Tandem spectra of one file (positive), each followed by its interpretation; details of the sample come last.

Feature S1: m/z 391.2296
{"peaks": {"351.190": 30, "333.181": 9, "283.150": 9, "207.099": 100, "191.089": 12, "190.086": [17, "C11H12NO2+"], "184.097": [10, "C9H14NO3+"], "180.102": [52, "C10H14NO2+"], "177.088": 69, "124.039": [66, "C6H6NO2+"]}}
Assignment: Likely Hexa(methoxymethyl)melamine, COCN(COC)c1nc(N(COC)COC)nc(N(COC)COC)n1 (C15H30N6O6, [M+H]+). Confidence 0.84. Elutes at 227 s.
Chance of each structure for C15H30N6O6 [M+H]+: Hexa(methoxymethyl)melamine, COCN(COC)c1nc(N(COC)COC)nc(N(COC)COC)n1 0.84; other 0.16

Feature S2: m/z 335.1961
{"peaks": {"181.105": 11, "180.102": [90, "C10H14NO2+"], "163.075": [7, "C10H11O2+"], "156.102": [6, "C8H14NO2+"], "129.110": 4, "128.107": [58, "C7H14NO+"], "121.084": 8, "120.081": [100, "C8H10N+"], "86.097": [17, "C5H12N+"], "73.029": [7, "C3H5O2+"]}}
Assignment: [M+H]+ of C18H26N2O4; a weak lead is COC(=O)C(Cc1ccccc1)NC(=O)C(CC(C)C)NC(C)=O or something close to it. Likely class: Carboxylic acids and derivatives. Confidence 0.62. Elutes at 229 s.
Chance of each structure for C18H26N2O4 [M+H]+: COC(=O)C(Cc1ccccc1)NC(=O)C(CC(C)C)NC(C)=O 0.62; other 0.38

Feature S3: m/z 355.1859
{"peaks": {"271.128": 20, "255.105": 14, "254.102": [100, "C12H16NO5+"], "236.091": [45, "C12H14NO4+"], "211.096": [37, "C11H15O4+"], "198.112": [15, "C10H16NO3+"], "172.097": [17, "C8H14NO3+"], "168.102": [16, "C9H14NO2+"], "123.080": [19, "C8H11O+"], "57.071": [25, "C4H9+"]}}
Assignment: Tentative composition C17H27N2O6+. Confidence 0.56. Elutes at 230 s.

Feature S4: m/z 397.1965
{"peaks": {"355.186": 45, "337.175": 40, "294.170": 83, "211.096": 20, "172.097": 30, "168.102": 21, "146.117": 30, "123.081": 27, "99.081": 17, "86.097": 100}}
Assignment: Precursor loses C2H4O2 to 337.175. By mass alone: 172.097 C8H14NO3+, 146.117 C7H16NO2+, 123.081 C8H11O+, 99.081 C6H11O+, 86.097 C5H12N+. Often a marker: 86.097 (leucine or isoleucine immonium); isomers are possible. Elutes at 231 s.

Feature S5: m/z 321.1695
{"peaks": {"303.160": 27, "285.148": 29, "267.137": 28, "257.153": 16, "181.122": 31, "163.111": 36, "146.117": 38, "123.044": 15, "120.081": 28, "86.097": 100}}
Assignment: Precursor loses H2O to 303.160, 2 H2O to 285.148, CH2O2 + H2O to 257.153. By mass alone: 123.044 C7H7O2+, 120.081 C8H10N+, 86.097 C5H12N+. Often a marker: 120.081 (phenylalanine immonium), 86.097 (leucine or isoleucine immonium); isomers are possible. Elutes at 238 s.

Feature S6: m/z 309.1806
{"peaks": {"309.180": [100, "precursor"], "291.169": 43, "273.159": 45, "230.982": 10, "212.972": 19, "156.102": [43, "C8H14NO2+"], "142.086": [44, "C7H12NO2+"], "121.065": [23, "C8H9O+"], "97.065": [14, "C6H9O+"], "86.097": [10, "C5H12N+"]}}
Assignment: Tentative composition C16H25N2O4+. Confidence 0.59. Elutes at 238 s.

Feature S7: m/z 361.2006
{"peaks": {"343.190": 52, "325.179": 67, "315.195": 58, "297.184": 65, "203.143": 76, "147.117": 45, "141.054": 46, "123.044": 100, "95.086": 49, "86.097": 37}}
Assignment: Precursor loses CH2O2 to 315.195, CH2O2 + H2O to 297.184. By mass alone: 141.054 C7H9O3+, 123.044 C7H7O2+, 95.086 C7H11+, 86.097 C5H12N+. Often a marker: 86.097 (leucine or isoleucine immonium); isomers are possible. Elutes at 238 s.

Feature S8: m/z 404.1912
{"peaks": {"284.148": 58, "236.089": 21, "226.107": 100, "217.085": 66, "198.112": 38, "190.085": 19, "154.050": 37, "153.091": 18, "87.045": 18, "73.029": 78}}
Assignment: By mass alone: 87.045 C4H7O2+. Elutes at 238 s.

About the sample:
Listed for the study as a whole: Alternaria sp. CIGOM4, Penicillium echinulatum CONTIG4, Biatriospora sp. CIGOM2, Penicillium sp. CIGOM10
Instrument: Q Exactive Plus
Material: fungal solid rice culture extract
Extract: methanol-chloroform 1:1, defatted with hexane
Title: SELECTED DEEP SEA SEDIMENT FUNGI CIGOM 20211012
